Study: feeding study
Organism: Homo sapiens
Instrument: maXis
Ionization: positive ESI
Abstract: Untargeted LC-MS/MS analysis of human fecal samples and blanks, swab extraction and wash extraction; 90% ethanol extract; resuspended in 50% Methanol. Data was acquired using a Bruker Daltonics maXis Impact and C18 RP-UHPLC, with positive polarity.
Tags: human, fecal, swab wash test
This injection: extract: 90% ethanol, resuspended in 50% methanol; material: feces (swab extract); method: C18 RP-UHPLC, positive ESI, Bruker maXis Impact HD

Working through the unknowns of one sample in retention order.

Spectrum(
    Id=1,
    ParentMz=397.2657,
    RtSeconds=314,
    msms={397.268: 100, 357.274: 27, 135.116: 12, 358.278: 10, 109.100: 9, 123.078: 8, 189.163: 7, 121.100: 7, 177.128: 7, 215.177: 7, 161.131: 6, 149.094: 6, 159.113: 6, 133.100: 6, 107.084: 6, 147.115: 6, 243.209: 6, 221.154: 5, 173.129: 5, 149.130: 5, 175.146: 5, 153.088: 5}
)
Formula: undetermined. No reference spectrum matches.

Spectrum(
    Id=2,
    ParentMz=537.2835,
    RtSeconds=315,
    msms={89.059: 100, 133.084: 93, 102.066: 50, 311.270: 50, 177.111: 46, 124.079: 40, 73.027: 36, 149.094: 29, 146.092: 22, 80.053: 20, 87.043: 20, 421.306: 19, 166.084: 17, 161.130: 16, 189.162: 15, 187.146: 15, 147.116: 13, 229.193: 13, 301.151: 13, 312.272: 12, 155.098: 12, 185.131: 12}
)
Fragments with one fitting formula: 89.059 C4H9O2+, 87.043 C4H7O2+, 73.027 C3H5O2+. Possible markers: 89.059 (polyethylene glycol unit). Formula: undetermined. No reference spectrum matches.

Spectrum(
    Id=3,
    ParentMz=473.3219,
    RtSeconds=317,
    msms={357.278: (100, "C24H37O2+"), 185.131: (80, "C14H17+"), 187.147: (57, "C14H19+"), 149.095: (48, "C10H13O+"), 147.116: (46, "C11H15+"), 199.148: (45, "C15H19+"), 233.154: (43, "C15H21O2+"), 161.131: (43, "C12H17+"), 173.131: 42, 135.116: (40, "C10H15+"), 175.147: (40, "C13H19+"), 165.090: (37, "C10H13O2+"), 191.141: (36, "C13H19O+"), 133.100: (36, "C10H13+"), 159.115: 33, 119.085: (33, "C9H11+"), 231.137: (32, "C15H19O2+"), 149.132: (32, "C11H17+"), 89.059: 29, 358.283: 29, 145.099: 28, 217.156: 28}
)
Likely formula C29H44O5 ([M+H]+, ion C29H45O5+). (p = 0.83)
